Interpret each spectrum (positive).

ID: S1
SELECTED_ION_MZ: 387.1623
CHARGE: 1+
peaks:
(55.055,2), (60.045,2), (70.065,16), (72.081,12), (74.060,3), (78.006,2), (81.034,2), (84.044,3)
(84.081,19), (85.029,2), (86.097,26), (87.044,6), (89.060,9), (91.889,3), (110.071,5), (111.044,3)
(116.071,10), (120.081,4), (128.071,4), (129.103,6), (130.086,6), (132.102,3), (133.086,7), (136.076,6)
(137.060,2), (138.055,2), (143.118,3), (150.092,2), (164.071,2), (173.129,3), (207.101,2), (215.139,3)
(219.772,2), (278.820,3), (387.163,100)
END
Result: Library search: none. Candidate ion formulas, none certain: C14H23N6O7+ (94% of fragment height). Fragments with one fitting formula: 173.129 C8H17N2O2+, 150.092 C9H12NO+, 143.118 C7H15N2O+, 138.055 C7H8NO2+, 137.060 C8H9O2+, 136.076 C8H10NO+, 133.086 C6H13O3+, 132.102 C6H14NO2+, 130.086 C6H12NO2+, 129.103 C6H13N2O+, 128.071 C6H10NO2+, 120.081 C8H10N+, 116.071 C5H10NO2+, 111.044 C6H7O2+, 110.071 C5H8N3+, 89.060 C4H9O2+, 87.044 C4H7O2+, 86.097 C5H12N+, 85.029 C4H5O2+, 84.081 C5H10N+, 84.044 C4H6NO+, 81.034 C5H5O+, 74.060 C3H8NO+, 72.081 C4H10N+, 70.065 C4H8N+, 60.045 C2H6NO+, 55.055 C4H7+. Possible markers: 136.076 (tyrosine immonium), 133.086 (polyethylene glycol unit), 110.071 (histidine immonium). Retention time: 2.1 min.

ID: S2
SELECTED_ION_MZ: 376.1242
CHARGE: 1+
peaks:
(70.065,9) [C4H8N+], (72.081,28) [C4H10N+], (84.044,22) [C4H6NO+], (84.081,29) [C5H10N+], (86.097,100) [C5H12N+], (87.100,6), (88.039,7) [C3H6NO2+], (102.055,10) [C4H8NO2+]
(116.071,19) [C5H10NO2+], (118.086,9) [C5H12NO2+], (128.071,7) [C6H10NO2+], (129.103,27), (130.050,18) [C5H8NO3+], (130.087,6) [C6H12NO2+], (134.045,10) [C4H8NO4+], (147.077,24)
(148.061,9) [C5H10NO4+], (150.055,7) [C8H8NO2+], (150.092,13) [C9H12NO+], (151.039,13) [C8H7O3+], (178.050,9) [C9H8NO3+], (179.034,26) [C9H7O4+], (183.113,11), (196.061,7) [C9H10NO4+]
(198.113,6) [C10H16NO3+], (201.124,16), (215.139,26), (216.123,29) [C10H18NO4+], (226.118,7), (229.119,11), (243.134,12), (245.077,9)
(263.087,8), (293.150,45), (341.171,33), (359.182,12)
END
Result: Best ion formula, uncertain: C15H22NO10+. Confidence 0.70. Retention time: 0.4 min.

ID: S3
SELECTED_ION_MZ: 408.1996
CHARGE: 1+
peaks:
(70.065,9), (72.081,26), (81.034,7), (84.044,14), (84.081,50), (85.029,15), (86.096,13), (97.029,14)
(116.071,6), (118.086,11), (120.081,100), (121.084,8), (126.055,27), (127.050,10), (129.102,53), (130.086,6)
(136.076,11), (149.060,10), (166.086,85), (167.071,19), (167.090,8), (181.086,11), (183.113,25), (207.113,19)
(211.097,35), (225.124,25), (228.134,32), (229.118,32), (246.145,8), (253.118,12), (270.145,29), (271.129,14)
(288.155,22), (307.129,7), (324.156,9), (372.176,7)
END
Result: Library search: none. Candidate ion formulas, none certain: C17H26N7O5+ (100% of fragment height). Fragments with one fitting formula: 136.076 C8H10NO+, 130.086 C6H12NO2+, 129.102 C6H13N2O+, 127.050 C5H7N2O2+, 126.055 C6H8NO2+, 120.081 C8H10N+, 118.086 C5H12NO2+, 116.071 C5H10NO2+, 97.029 C5H5O2+, 86.096 C5H12N+, 85.029 C4H5O2+, 84.081 C5H10N+, 84.044 C4H6NO+, 81.034 C5H5O+, 72.081 C4H10N+, 70.065 C4H8N+. Possible markers: 120.081 (phenylalanine immonium), 84.081 (lysine or pipecolate immonium). Retention time: 0.5 min.

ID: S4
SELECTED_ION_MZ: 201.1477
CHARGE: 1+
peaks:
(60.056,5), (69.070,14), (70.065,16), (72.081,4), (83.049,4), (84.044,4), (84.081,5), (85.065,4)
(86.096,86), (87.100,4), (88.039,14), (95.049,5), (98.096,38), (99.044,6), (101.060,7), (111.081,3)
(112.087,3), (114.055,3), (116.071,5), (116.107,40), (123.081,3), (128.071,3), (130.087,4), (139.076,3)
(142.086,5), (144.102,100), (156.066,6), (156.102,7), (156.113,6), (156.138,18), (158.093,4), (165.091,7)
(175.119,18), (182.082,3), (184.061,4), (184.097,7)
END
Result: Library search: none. Formula: undetermined. Fragments with one fitting formula: 156.138 C9H18NO+, 156.113 C7H14N3O+, 156.102 C8H14NO2+, 144.102 C7H14NO2+, 142.086 C7H12NO2+, 101.060 C5H9O2+, 99.044 C5H7O2+, 69.070 C5H9+. Retention time: 0.5 min.

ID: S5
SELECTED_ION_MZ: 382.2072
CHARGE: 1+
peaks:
(70.065,4), (72.081,4), (84.081,7) [C5H10N+], (86.096,14) [C5H12N+], (107.086,8) [C8H11+], (109.101,4), (110.071,100) [C5H8N3+], (111.075,5)
(120.081,3), (138.066,7) [C6H8N3O+], (153.091,23) [C9H13O2+], (154.095,3), (171.102,78) [C9H15O3+], (172.105,8), (178.134,15) [C10H16N3+], (203.128,10) [C10H19O4+]
(206.129,3), (223.155,42) [C11H19N4O+], (224.159,5), (245.186,4), (251.150,36) [C12H19N4O2+], (252.154,5)
END
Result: Ion C17H28N5O5+, likely [M+H]+ of C17H27N5O5; structure open. Likely class: Carboxylic acids and derivatives. Confidence 0.76. Retention time: 2.1 min.
Chance of each structure for C17H27N5O5 [M+H]+: CC(C)CC(NC(=O)C(N)Cc1cnc[nH]1)C(=O)N1CC(O)CC1C(=O)O (in silico): 0.06 | CCC(C)C(NC(=O)C(N)Cc1cnc[nH]1)C(=O)N1CC(O)CC1C(=O)O (in silico): 0.05 | something else: 0.89

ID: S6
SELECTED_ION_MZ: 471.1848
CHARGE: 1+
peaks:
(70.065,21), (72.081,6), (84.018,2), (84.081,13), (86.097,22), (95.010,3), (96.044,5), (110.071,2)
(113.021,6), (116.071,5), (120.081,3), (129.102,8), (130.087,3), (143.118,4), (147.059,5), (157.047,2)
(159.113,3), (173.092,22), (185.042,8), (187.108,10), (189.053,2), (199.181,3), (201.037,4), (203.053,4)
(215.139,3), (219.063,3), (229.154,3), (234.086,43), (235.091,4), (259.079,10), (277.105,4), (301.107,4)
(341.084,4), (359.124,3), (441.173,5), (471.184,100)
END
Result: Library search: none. Formula: undetermined. Fragments with one fitting formula: 173.092 C7H13N2O3+, 159.113 C7H15N2O2+, 143.118 C7H15N2O+, 130.087 C6H12NO2+, 129.102 C6H13N2O+, 120.081 C8H10N+, 116.071 C5H10NO2+, 110.071 C5H8N3+, 96.044 C5H6NO+, 86.097 C5H12N+, 84.081 C5H10N+, 72.081 C4H10N+, 70.065 C4H8N+. Possible markers: 86.097 (leucine or isoleucine immonium), 84.081 (lysine or pipecolate immonium), 70.065 (proline immonium). Retention time: 2.4 min.

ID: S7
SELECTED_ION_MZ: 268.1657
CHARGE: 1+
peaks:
(70.065,42) [C4H8N+], (70.991,7), (72.081,14) [C4H10N+], (73.029,24) [C3H5O2+], (79.095,7), (81.070,10) [C6H9+], (84.081,28) [C5H10N+], (87.044,9) [C4H7O2+]
(89.060,10), (91.889,11), (99.055,10) [C4H7N2O+], (110.071,10) [C5H8N3+], (112.076,12) [C6H10NO+], (115.945,7), (116.071,7) [C5H10NO2+], (120.081,15) [C8H10N+]
(123.081,8) [C8H11O+], (125.117,7), (126.092,12) [C7H12NO+], (129.102,26) [C6H13N2O+], (137.047,9), (142.087,16) [C7H12NO2+], (148.112,10) [C10H14N+], (163.087,8) [C9H11N2O+]
(166.087,13) [C9H12NO2+], (181.134,11) [C10H17N2O+ (loss of C3H5NO2)], (192.102,7) [C11H14NO2+ (loss of C2H8N2O)], (209.129,100) [C11H17N2O2+ (loss of C2H5NO)], (210.132,10), (211.144,10) [C11H19N2O2+ (loss of C2H3NO)], (222.845,8), (223.792,7)
(226.155,40) [C11H20N3O2+ (loss of C2H2O)], (268.165,98) [C13H22N3O3+ (precursor)]
END
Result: Ion C13H22N3O3+, likely [M+H]+ of C13H21N3O3; structure open. Confidence 0.83. Retention time: 1.3 min.

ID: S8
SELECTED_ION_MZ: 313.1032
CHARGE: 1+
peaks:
(70.065,66) [C4H8N+], (72.081,17) [C4H10N+], (84.045,26) [C4H6NO+], (84.081,44) [C5H10N+], (86.097,29) [C5H12N+], (97.065,12) [C6H9O+], (103.039,26) [C4H7O3+], (110.071,18)
(114.067,35), (116.071,39) [C5H10NO2+], (126.055,12) [C6H8NO2+], (127.039,11) [C6H7O3+], (130.087,12) [C6H12NO2+], (134.097,10) [C9H12N+], (138.055,75) [C7H8NO2+], (149.060,29) [C9H9O2+]
(151.039,10) [C8H7O3+], (156.066,17) [C7H10NO3+], (163.123,76) [C10H15N2+], (164.126,12), (166.086,10) [C9H12NO2+], (171.113,13), (175.119,11), (180.088,29)
(184.061,100) [C8H10NO4+], (185.064,12), (187.097,11) [C9H15O4+], (209.027,13), (213.124,17) [C10H17N2O3+ (loss of C3O4)], (217.133,13), (222.171,48), (235.144,14)
(253.155,66), (260.140,18), (267.097,39) [C12H15N2O5+ (loss of CH2O2)], (313.104,16) [C13H17N2O7+ (precursor)]
END
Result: Best ion formula, uncertain: C13H17N2O7+. Confidence 0.83. Retention time: 0.6 min.

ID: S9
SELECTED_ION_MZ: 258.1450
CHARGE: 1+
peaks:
(70.065,59) [C4H8N+], (72.045,8) [C3H6NO+], (72.081,8) [C4H10N+], (74.024,22) [C2H4NO2+], (74.097,13) [C4H12N+], (81.070,8) [C6H9+], (84.081,8) [C5H10N+], (86.097,9) [C5H12N+]
(95.049,16) [C6H7O+], (96.081,20) [C6H10N+], (99.044,13) [C5H7O2+], (105.070,11) [C8H9+], (113.107,37) [C6H13N2+], (116.071,12) [C5H10NO2+], (123.081,10) [C8H11O+], (123.117,10) [C9H15+]
(125.096,11) [C8H13O+], (133.065,13) [C9H9O+], (137.060,19) [C8H9O2+], (141.103,100) [C7H13N2O+], (142.106,9), (153.091,11) [C9H13O2+], (161.096,8), (165.091,13) [C10H13O2+ (loss of CH7N3O2)]
(167.118,36) [C9H15N2O+ (loss of C2H5NO3)], (169.097,9) [C8H13N2O2+ (loss of C3H7NO2)], (179.107,9), (187.108,94) [C8H15N2O3+ (loss of C3H5NO)], (187.133,20) [C10H19O3+ (loss of CHN3O)], (188.112,8), (196.134,53), (213.124,71) [C10H17N2O3+ (loss of CH3NO)]
(214.144,43), (223.133,8), (241.107,10), (258.145,20) [C11H20N3O4+ (precursor)]
END
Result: Ion C11H20N3O4+, likely [M+H]+ of C11H19N3O4; structure open. Confidence 0.87. Retention time: 2.2 min.
Chance of each structure for C11H19N3O4 [M+H]+: Ala-Pro-Ala, CC(N)C(=O)N1CCCC1C(=O)NC(C)C(=O)O: 0.15 | Pro-Ala-Ala, CC(NC(=O)C(C)NC(=O)C1CCCN1)C(=O)O: 0.05 | something else: 0.80

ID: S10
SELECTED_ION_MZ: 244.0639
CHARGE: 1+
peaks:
(91.054,41) [C7H7+], (92.058,4), (108.011,5) [C2H6NO2S+], (114.066,11), (126.022,100) [C2H8NO3S+], (140.047,4), (155.070,6) [C8H11O3+ (loss of C2H3NOS)]
END
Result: [M+H]+ of C10H13NO4S; best candidate, uncertain: phenylacetyltaurine, O=C(Cc1ccccc1)NCCS(=O)(=O)O. Confidence 0.65. Retention time: 1.2 min.
Chance of each structure for C10H13NO4S [M+H]+: phenylacetyltaurine, O=C(Cc1ccccc1)NCCS(=O)(=O)O: 0.65 | something else: 0.35

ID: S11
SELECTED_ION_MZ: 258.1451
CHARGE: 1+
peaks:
(70.065,56) [C4H8N+], (72.081,9) [C4H10N+], (83.049,6) [C5H7O+], (84.081,9) [C5H10N+], (86.060,15) [C4H8NO+], (86.097,14) [C5H12N+], (95.049,7) [C6H7O+], (95.086,7) [C7H11+]
(96.081,22) [C6H10N+], (97.065,7) [C6H9O+], (98.096,11) [C6H12N+], (99.044,8) [C5H7O2+], (100.076,11) [C5H10NO+], (107.086,6) [C8H11+], (109.065,6) [C7H9O+], (111.044,7) [C6H7O2+]
(111.081,9) [C7H11O+], (113.108,35) [C6H13N2+], (116.071,16) [C5H10NO2+], (123.081,10) [C8H11O+], (125.060,6) [C7H9O2+], (141.103,100) [C7H13N2O+], (142.087,7) [C7H12NO2+], (143.107,10)
(143.118,5) [C7H15N2O+], (155.118,16) [C8H15N2O+], (167.118,32) [C9H15N2O+ (loss of C2H5NO3)], (169.097,9) [C8H13N2O2+ (loss of C3H7NO2)], (170.056,36) [C6H8N3O3+ (loss of C5H12O)], (187.108,73) [C8H15N2O3+ (loss of C3H5NO)], (200.128,6) [C10H18NO3+ (loss of CH2N2O)], (201.124,14) [C9H17N2O3+ (loss of C2H3NO)]
(213.021,8), (213.124,46) [C10H17N2O3+ (loss of CH3NO)], (231.031,7), (258.145,15) [C11H20N3O4+ (precursor)]
END
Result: Ion C11H20N3O4+, likely [M+H]+ of C11H19N3O4; structure open. Confidence 0.88. Retention time: 1.2 min.
Chance of each structure for C11H19N3O4 [M+H]+: Ala-Pro-Ala, CC(N)C(=O)N1CCCC1C(=O)NC(C)C(=O)O: 0.15 | Pro-Ala-Ala, CC(NC(=O)C(C)NC(=O)C1CCCN1)C(=O)O: 0.05 | something else: 0.80

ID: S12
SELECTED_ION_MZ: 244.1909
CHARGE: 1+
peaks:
(71.049,6) [C4H7O+], (74.060,8) [C3H8NO+], (81.070,9) [C6H9+], (83.049,5) [C5H7O+], (84.044,7) [C4H6NO+], (86.060,35) [C4H8NO+], (86.097,100) [C5H12N+], (93.070,7) [C7H9+]
(95.049,9) [C6H7O+], (97.065,5) [C6H9O+], (99.044,16) [C5H7O2+], (101.060,17) [C5H9O2+], (107.086,12) [C8H11+], (109.065,10) [C7H9O+], (111.081,7) [C7H11O+], (119.086,5) [C9H11+]
(121.101,7) [C9H13+], (123.081,8) [C8H11O+], (125.096,14) [C8H13O+], (132.102,10) [C6H14NO2+], (135.081,7), (143.107,40) [C8H15O2+], (144.110,7), (149.096,24) [C10H13O+ (loss of C3H13NO2)]
(150.100,6), (153.091,8), (163.112,5) [C11H15O+ (loss of C2H11NO2)], (167.107,14) [C10H15O2+ (loss of C3H11NO)], (169.086,6), (191.107,7), (193.123,6), (207.138,20)
(208.142,8), (209.118,14), (211.133,8), (244.191,53) [C13H26NO3+ (precursor)]
END
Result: Ion C13H26NO3+, likely [M+H]+ of C13H25NO3; structure open. Likely class: Carboxylic acids and derivatives. Confidence 0.87. Retention time: 2.3 min.

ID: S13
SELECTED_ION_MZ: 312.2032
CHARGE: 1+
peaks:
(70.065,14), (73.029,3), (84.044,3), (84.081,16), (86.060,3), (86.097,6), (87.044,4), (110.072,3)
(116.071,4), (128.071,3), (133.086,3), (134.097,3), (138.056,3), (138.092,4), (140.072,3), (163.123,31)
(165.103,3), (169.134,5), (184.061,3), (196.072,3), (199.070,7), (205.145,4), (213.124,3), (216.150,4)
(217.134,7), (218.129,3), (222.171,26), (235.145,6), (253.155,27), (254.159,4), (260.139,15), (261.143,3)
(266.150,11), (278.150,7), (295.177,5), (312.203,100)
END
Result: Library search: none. Candidate ion formulas, none certain: C14H26N5O3+ (86% of fragment height). The first would be C14H25N5O3 as [M+H]+. Under C14H26N5O3+: main product ions: 295.177 C14H23N4O3+, 266.150 C13H20N3O3+, 253.155 C13H21N2O3+, 235.145 C13H19N2O2+, 222.171 C11H20N5+, 218.129 C12H16N3O+, 217.134 C13H17N2O+, 216.150 C13H18N3+, 213.124 C10H17N2O3+, 205.145 C11H17N4+, 196.072 C8H10N3O3+, 169.134 C9H17N2O+, 165.103 C9H13N2O+, 163.123 C10H15N2+, 140.072 C7H10NO2+, 138.092 C8H12NO+, 138.056 C7H8NO2+, 134.097 C9H12N+, 128.071 C6H10NO2+, 116.071 C5H10NO2+, 110.072 C5H8N3+, 87.044 C4H7O2+, 86.097 C5H12N+, 86.060 C4H8NO+, 84.081 C5H10N+, 84.044 C4H6NO+, 73.029 C3H5O2+, 70.065 C4H8N+. Precursor loses NH3 to 295.177. Retention time: 0.8 min.

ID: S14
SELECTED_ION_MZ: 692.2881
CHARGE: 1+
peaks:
(60.045,15) [C2H6NO+], (70.065,100) [C4H8N+], (71.069,4), (87.055,5) [C3H7N2O+], (130.050,3), (136.076,6) [C8H10NO+], (157.097,6) [C7H13N2O2+], (167.082,15) [C8H11N2O2+]
(184.109,9) [C8H14N3O2+], (185.093,6) [C8H13N2O3+], (199.072,5), (212.103,34) [C9H14N3O3+], (213.087,7) [C9H13N2O4+], (213.107,3), (216.098,15) [C8H14N3O4+], (217.082,20) [C8H13N2O5+]
(234.109,5) [C8H16N3O5+], (247.108,4) [C13H15N2O3+], (313.151,14), (314.135,18) [C13H20N3O6+], (331.161,23), (332.164,4)
END
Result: Best ion formula, uncertain: C30H42N7O12+. Confidence 0.59. Retention time: 2.2 min.

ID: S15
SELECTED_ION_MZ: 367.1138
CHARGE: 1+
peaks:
(84.044,19) [C4H6NO+], (84.081,7) [C5H10N+], (86.097,8) [C5H12N+], (96.044,3), (110.072,3), (114.055,47) [C5H8NO2+], (120.081,8) [C8H10N+], (130.087,3)
(136.076,4), (142.050,100) [C6H8NO3+], (143.053,10), (170.045,12) [C7H8NO4+], (210.076,4)
END
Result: Best ion formula, uncertain: C16H19N2O8+. Confidence 0.61. Retention time: 1.5 min.

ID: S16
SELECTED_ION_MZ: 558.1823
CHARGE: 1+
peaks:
(70.065,12), (72.081,7), (81.034,6) [C5H5O+], (84.044,3), (84.081,6), (86.097,14), (87.044,6) [C4H7O2+], (89.060,5) [C4H9O2+]
(111.044,3), (116.071,4), (155.071,5) [C8H11O3+], (181.050,100) [C9H9O4+], (182.053,11), (199.061,6) [C9H11O5+], (229.155,4), (325.091,3)
(343.103,3)
END
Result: [M+NH4]+ of C24H28O14; a weak lead is COc1cc(C(=O)OCC2OC(OC(=O)c3cc(OC)c(O)c(OC)c3)C(O)C(O)C2O)cc(OC)c1O or something close to it. Likely class: Tannins. Confidence 0.52. Retention time: 2.7 min.
Chance of each structure for C24H28O14 [M+NH4]+: COc1cc(C(=O)OCC2OC(Oc3c(OC)cc(C(=O)O)cc3OC)C(O)C(O)C2O)cc(OC)c1O: 0.30 | COc1cc(C(=O)OCC2OC(OC(=O)c3cc(OC)c(O)c(OC)c3)C(O)C(O)C2O)cc(OC)c1O: 0.30 | something else: 0.40

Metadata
Organism or sample type: Homo sapiens
MS platform: Q Exactive
Study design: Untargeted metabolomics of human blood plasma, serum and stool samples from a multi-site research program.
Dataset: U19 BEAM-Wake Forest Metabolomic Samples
